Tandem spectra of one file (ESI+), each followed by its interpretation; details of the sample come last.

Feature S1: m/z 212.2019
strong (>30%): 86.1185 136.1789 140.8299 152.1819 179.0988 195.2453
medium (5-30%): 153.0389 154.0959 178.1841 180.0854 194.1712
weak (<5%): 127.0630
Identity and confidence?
Ion formula probably C13H26NO+. Much of the strong signal is not assigned to this ion. tR 5.7 min.

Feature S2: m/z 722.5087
strong (>30%): 133.0867 [C6H13O3+] 247.2068 [C17H27O+] 291.2333 [C19H31O2+]
medium (5-30%): 121.0652 [C8H9O+] 131.0710 [C6H11O3+] 147.0812 [C10H11O+] 149.0966 [C10H13O+] 165.0916 [C10H13O2+] 175.0977 [C8H15O4+] 177.1133 [C8H17O4+] 191.1074 [C12H15O2+] 209.1176 [C12H17O3+] 273.2216 [C19H29O+] 323.9697 418.7329
weak (<5%): 96.0810 101.9953 117.0917 [C6H13O2+] 163.1109 167.8344 201.1507 209.9474 218.2284 258.7086 272.9837 313.9391 335.7798 404.3132 426.1262 458.8252 468.9806 649.7777
What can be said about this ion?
Tentatively CCCCCCCCCc1ccc(OCCOCCOCCOCCOCCOCCOCCOCCOCCOCCOCCO)cc1 or a related isomer (C37H68O12, [M+NH4]+). Class: Phenol ethers. Confidence 0.52. tR 6.4 min.
Possible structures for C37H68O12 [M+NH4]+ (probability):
39% CCCCCCCCCc1ccc(OCCOCCOCCOCCOCCOCCOCCOCCOCCOCCOCCO)cc1
5% CCCCCCC(C)(C)c1ccc(OCCOCCOCCOCCOCCOCCOCCOCCOCCOCCOCCO)cc1
5% CCC(C)CCC(CC)c1ccc(OCCOCCOCCOCCOCCOCCOCCOCCOCCOCCOCCO)cc1
4% CCCCCC(C)(CC)c1ccc(OCCOCCOCCOCCOCCOCCOCCOCCOCCOCCOCCO)cc1
47% something else

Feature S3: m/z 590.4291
strong (>30%): 133.0865 247.2068 [C17H27O+] 291.2331 [C19H31O2+]
medium (5-30%): 121.0654 [C8H9O+] 147.0824 165.0919 [C10H13O2+] 177.1125 209.1184 [C12H17O3+] 273.2245 447.2650
weak (<5%): 101.1215 105.9810 138.9215 144.1212 185.8629 191.1078 [C12H15O2+] 198.2033 210.9262 323.9753 325.0940 329.3216 439.6926 506.4647 526.5610
Best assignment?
Tentatively CCCCCCCCCc1ccc(OCCOCCOCCOCCOCCOCCOCCOCCO)cc1 or a related isomer (C31H56O9, [M+NH4]+). Confidence 0.52. tR 6.1 min.
Possible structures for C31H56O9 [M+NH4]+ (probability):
29% CCCCCCCCCc1ccc(OCCOCCOCCOCCOCCOCCOCCOCCO)cc1
4% CCC(C)CCC(CC)c1ccc(OCCOCCOCCOCCOCCOCCOCCOCCO)cc1
4% CCCCCCC(C)(C)c1ccc(OCCOCCOCCOCCOCCOCCOCCOCCO)cc1
3% CCCCC(CCCC)c1ccc(OCCOCCOCCOCCOCCOCCOCCOCCO)cc1
60% something else

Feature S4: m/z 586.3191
strong (>30%): 135.0813 [C9H11O+] 191.1076 [C12H15O2+]
medium (5-30%): 419.2267 [C30H29NO+•] 475.2539 569.2960
weak (<5%): 109.0704 134.8600 173.0964 210.9948 225.0152 250.1158 257.2520 296.9683 307.7327 313.6584 325.1797 326.1914 341.0624 347.9242 359.8359 385.1624 394.7791 439.4230 552.9365
What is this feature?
Tentatively CC(C)(c1ccc(O)cc1)c1ccc(OCC(O)COc2ccc(C(C)(C)c3ccc(OCC4CO4)cc3)cc2)cc1 (C36H40O6, [M+NH4]+). Class: Benzene and substituted derivatives. A better scan would help confirm this. Confidence 0.52. tR 5.7 min.
Possible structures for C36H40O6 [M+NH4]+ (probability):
52% CC(C)(c1ccc(O)cc1)c1ccc(OCC(O)COc2ccc(C(C)(C)c3ccc(OCC4CO4)cc3)cc2)cc1
11% CC1(C)c2ccc(cc2)OCC(O)COc2ccc(cc2)C(C)(C)c2ccc(cc2)OCC(O)COc2ccc1cc2
37% something else

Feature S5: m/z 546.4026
strong (>30%): 133.0865 165.0917 [C10H13O2+] 247.2068 [C17H27O+] 291.2326 [C19H31O2+]
medium (5-30%): 121.0652 [C8H9O+] 147.0806 [C10H11O+] 177.1132 191.1064 209.1177 [C12H17O3+] 273.2227 [C19H29O+] 403.2336 [C20H35O8+ loss of C9H21N]
weak (<5%): 96.8701 109.1376 111.1179 [C8H15+] 127.1482 [C9H19+] 192.7676 230.7375 240.7271 242.0783 300.8805 342.3268
Best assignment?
Tentatively CCCCCCCCCc1ccc(OCCOCCOCCOCCOCCOCCOCCO)cc1 or a related isomer (C29H52O8, [M+NH4]+). Confidence 0.51. tR 5.5 min.
Possible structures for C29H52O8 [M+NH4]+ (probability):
21% CCCCCCCCCc1ccc(OCCOCCOCCOCCOCCOCCOCCO)cc1
17% CCCCCCC(C)(C)c1ccc(OCCOCCOCCOCCOCCOCCOCCO)cc1
62% something else

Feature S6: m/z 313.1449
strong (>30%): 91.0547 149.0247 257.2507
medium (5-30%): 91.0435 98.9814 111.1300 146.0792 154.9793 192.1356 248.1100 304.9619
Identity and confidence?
Tentatively Benzyl butyl phthalate, CCCCOC(=O)c1ccccc1C(=O)OCc1ccccc1 or a related isomer (C19H20O4, [M+H]+). tR 5.8 min.

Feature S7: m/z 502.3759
strong (>30%): 121.0653 [C8H9O+] 133.0867 165.0918 [C10H13O2+] 209.1178 [C12H17O3+] 247.2073 [C17H27O+] 291.2334 359.2086 [C18H31O7+ loss of C9H21N]
medium (5-30%): 113.1246 147.0819 [C10H11O+] 163.1127 [C11H15O+] 177.1131 191.1090 225.0077 240.2336 [C15H30NO+] 253.1472 264.2707 [C18H34N+] 315.1824 [C16H27O6+ loss of C11H25NO] 323.9639 342.8865 357.1505 437.8127 467.4896 485.3559 494.1606
weak (<5%): 95.8983
What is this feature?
Tentatively CCCCCCCCCc1ccc(OCCOCCOCCOCCOCCOCCO)cc1 or a related isomer (C27H48O7, [M+NH4]+). Class: Benzene and substituted derivatives. Confidence 0.51. tR 5.7 min.
Possible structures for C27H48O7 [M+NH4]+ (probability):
37% CCCCCCCCCc1ccc(OCCOCCOCCOCCOCCOCCO)cc1
29% CCCCCCC(C)(C)c1ccc(OCCOCCOCCOCCOCCOCCO)cc1
4% CCC(C)CCC(CC)c1ccc(OCCOCCOCCOCCOCCOCCO)cc1
30% something else

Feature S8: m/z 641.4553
strong (>30%): 254.2489 [C16H32NO+] 428.2448 [C25H34NO5+]
medium (5-30%): 339.3014 [C20H39N2O2+] 402.2285 [C23H32NO5+] 641.4549 [precursor]
weak (<5%): 209.1178 282.2426 441.2877 598.4106 620.7482
Best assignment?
Ion formula probably C38H61N2O6+. Confidence 0.50. tR 6.0 min.
Possible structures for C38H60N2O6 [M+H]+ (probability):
12% COc1ccc(CN2CCN(C(=O)CCC(C)C3CCC4C5C(O)CC6CC(O)CCC6(C)C5CCC34C)CC2)c(OC)c1OC
88% something else

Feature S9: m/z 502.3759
strong (>30%): 121.0654 [C8H9O+] 133.0866 165.0917 [C10H13O2+] 209.1182 [C12H17O3+] 247.2067 [C17H27O+] 291.2332 359.2080 [C18H31O7+ loss of C9H21N]
medium (5-30%): 147.0819 [C10H11O+] 177.1125 264.2714 271.1548 [C14H23O5+] 310.6880 315.1802 335.2619 485.3532
weak (<5%): 91.1079 113.9719 118.9042 198.0950 227.1286 [C12H19O4+] 246.1364 278.9672 311.1407 323.9810 328.6892 335.1506 373.0366 393.3786 426.5167 464.8393 471.6655
Best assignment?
Tentatively CCCCCCCCCc1ccc(OCCOCCOCCOCCOCCOCCO)cc1 or a related isomer (C27H48O7, [M+NH4]+). Class: Benzene and substituted derivatives. Confidence 0.51. tR 6.3 min.
Possible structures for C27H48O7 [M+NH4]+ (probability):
37% CCCCCCCCCc1ccc(OCCOCCOCCOCCOCCOCCO)cc1
29% CCCCCCC(C)(C)c1ccc(OCCOCCOCCOCCOCCOCCO)cc1
4% CCC(C)CCC(CC)c1ccc(OCCOCCOCCOCCOCCOCCO)cc1
30% something else

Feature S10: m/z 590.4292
strong (>30%): 133.0867 165.0919 [C10H13O2+] 247.2070 [C17H27O+] 291.2332 [C19H31O2+]
medium (5-30%): 103.0394 [C4H7O3+] 121.0653 [C8H9O+] 147.0810 [C10H11O+] 177.1128 209.1183 [C12H17O3+] 221.1379 273.2228 [C19H29O+] 277.2175 [C18H29O2+] 335.2604
weak (<5%): 106.1369 127.0754 131.0710 146.9835 149.0967 [C10H13O+] 181.8816 191.1070 198.2419 233.1908 288.1028 289.2523 291.8180 349.6756 351.7670 364.8232 401.7321 456.4732 484.4887 517.8146
What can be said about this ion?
Tentatively CCCCCCCCCc1ccc(OCCOCCOCCOCCOCCOCCOCCOCCO)cc1 or a related isomer (C31H56O9, [M+NH4]+). Confidence 0.52. tR 6.4 min.
Possible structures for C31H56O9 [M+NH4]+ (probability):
29% CCCCCCCCCc1ccc(OCCOCCOCCOCCOCCOCCOCCOCCO)cc1
4% CCC(C)CCC(CC)c1ccc(OCCOCCOCCOCCOCCOCCOCCOCCO)cc1
4% CCCCCCC(C)(C)c1ccc(OCCOCCOCCOCCOCCOCCOCCOCCO)cc1
3% CCCCC(CCCC)c1ccc(OCCOCCOCCOCCOCCOCCOCCOCCO)cc1
60% something else

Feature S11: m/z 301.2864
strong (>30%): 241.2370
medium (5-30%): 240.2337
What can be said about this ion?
Ion formula probably C17H37N2O2+. Much of the strong signal is not assigned to this ion. tR 5.5 min.

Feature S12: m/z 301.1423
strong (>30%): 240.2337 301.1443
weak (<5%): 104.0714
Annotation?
Ion formula probably C16H22NaO4+. tR 6.2 min.

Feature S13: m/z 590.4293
strong (>30%): 133.0867 165.0919 [C10H13O2+] 247.2072 [C17H27O+] 291.2327 [C19H31O2+]
medium (5-30%): 121.0651 [C8H9O+] 126.0744 131.0437 134.9782 147.0807 [C10H11O+] 175.0982 [C8H15O4+] 177.1125 209.1175 [C12H17O3+] 273.2223 [C19H29O+] 297.1745 323.8507 387.7493 407.7159 412.7254 434.2098 441.3055 490.3985 498.0966 532.7554 534.0308
weak (<5%): 146.0218 151.1908 249.8883 392.4286
Annotation?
Tentatively CCCCCCCCCc1ccc(OCCOCCOCCOCCOCCOCCOCCOCCO)cc1 or a related isomer (C31H56O9, [M+NH4]+). Confidence 0.52. tR 5.6 min.
Possible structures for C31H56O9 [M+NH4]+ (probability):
29% CCCCCCCCCc1ccc(OCCOCCOCCOCCOCCOCCOCCOCCO)cc1
4% CCC(C)CCC(CC)c1ccc(OCCOCCOCCOCCOCCOCCOCCOCCO)cc1
4% CCCCCCC(C)(C)c1ccc(OCCOCCOCCOCCOCCOCCOCCOCCO)cc1
3% CCCCC(CCCC)c1ccc(OCCOCCOCCOCCOCCOCCOCCOCCO)cc1
60% something else

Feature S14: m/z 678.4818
strong (>30%): 133.0866 [C6H13O3+] 247.2070 [C17H27O+] 291.2331 [C19H31O2+]
medium (5-30%): 121.0652 [C8H9O+] 147.0806 [C10H11O+] 165.0913 [C10H13O2+] 175.0974 [C8H15O4+] 177.1130 [C8H17O4+] 184.0738 209.1181 [C12H17O3+] 273.2222 [C19H29O+] 335.2598 [C21H35O3+] 513.2399
weak (<5%): 131.0702 [C6H11O3+] 135.0798 163.1116 [C11H15O+] 191.1072 [C12H15O2+] 253.9133 263.0770 [C10H15O8+] 289.2518 336.7085 380.7134 392.9552 421.5069 662.1619
What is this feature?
Tentatively CCCCCCCCCc1ccc(OCCOCCOCCOCCOCCOCCOCCOCCOCCOCCO)cc1 or a related isomer (C35H64O11, [M+NH4]+). Class: Phenol ethers. Confidence 0.52. tR 6.4 min.
Possible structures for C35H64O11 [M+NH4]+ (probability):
34% CCCCCCCCCc1ccc(OCCOCCOCCOCCOCCOCCOCCOCCOCCOCCO)cc1
6% CC(C)CC(C)CC(C)c1ccc(OCCOCCOCCOCCOCCOCCOCCOCCOCCOCCO)cc1
6% CCC(C)CCC(CC)c1ccc(OCCOCCOCCOCCOCCOCCOCCOCCOCCOCCO)cc1
4% CCCCCCC(C)(C)c1ccc(OCCOCCOCCOCCOCCOCCOCCOCCOCCOCCO)cc1
3% CC(C)CCCCCCc1ccc(OCCOCCOCCOCCOCCOCCOCCOCCOCCOCCO)cc1
47% something else

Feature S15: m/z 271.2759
strong (>30%): 240.2334 [C15H30NO+ loss of CH5N] 271.2757 [precursor]
medium (5-30%): 254.2491 [C16H32NO+ loss of NH3]
What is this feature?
Tentatively N-[3-(methylamino)propyl]dodecanamide, CCCCCCCCCCCC(=O)NCCCNC or a related isomer (C16H34N2O, [M+H]+). Confidence 0.67. tR 5.9 min.
Possible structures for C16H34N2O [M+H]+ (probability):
67% N-[3-(methylamino)propyl]dodecanamide, CCCCCCCCCCCC(=O)NCCCNC
33% something else

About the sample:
Organism or sample type: Homo sapiens
Acquired on: LTQ Orbitrap Velos
Sample: time: 48 h; treatment: viral protein orf7a plasmid; strain: HEK293T; material: cells
Dataset: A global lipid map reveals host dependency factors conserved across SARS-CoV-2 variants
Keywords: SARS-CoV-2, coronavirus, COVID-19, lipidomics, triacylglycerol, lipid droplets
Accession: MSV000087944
